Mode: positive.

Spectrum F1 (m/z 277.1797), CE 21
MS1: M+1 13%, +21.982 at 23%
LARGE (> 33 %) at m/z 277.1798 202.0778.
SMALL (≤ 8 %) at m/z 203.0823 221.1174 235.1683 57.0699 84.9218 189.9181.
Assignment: Ion formula C17H25O3+; adduct and structure open. This scan alone may not settle the call. It comes off at 25.7 min.

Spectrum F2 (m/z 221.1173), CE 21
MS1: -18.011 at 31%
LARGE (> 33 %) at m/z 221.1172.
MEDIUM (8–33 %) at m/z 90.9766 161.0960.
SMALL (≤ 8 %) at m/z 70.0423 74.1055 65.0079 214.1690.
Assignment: Ion formula probably C13H17O3+. This scan alone may not settle the call. It comes off at 25.7 min.

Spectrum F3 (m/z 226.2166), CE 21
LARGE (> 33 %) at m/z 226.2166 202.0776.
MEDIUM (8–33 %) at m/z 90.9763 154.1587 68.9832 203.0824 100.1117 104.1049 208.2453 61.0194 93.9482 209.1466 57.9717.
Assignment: Ion formula probably C14H28NO+. This scan alone may not settle the call. It comes off at 25.7 min.

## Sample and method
Sample origin: Homo sapiens; human cytomegalovirus
Mass spectrometer: Thermo Orbitrap Exploris 240
Preparation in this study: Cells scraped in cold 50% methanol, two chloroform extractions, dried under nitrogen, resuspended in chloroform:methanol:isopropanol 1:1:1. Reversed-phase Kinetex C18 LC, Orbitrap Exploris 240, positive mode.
Sample: time: 72 hours post infection; method: positive mode, reversed phase C18; strain: primary human foreskin fibroblasts (HFF); material: cultured primary fibroblast cells; treatment: HCMV infection with phosphonoacetic acid; dose: 100 ug/mL
Dataset: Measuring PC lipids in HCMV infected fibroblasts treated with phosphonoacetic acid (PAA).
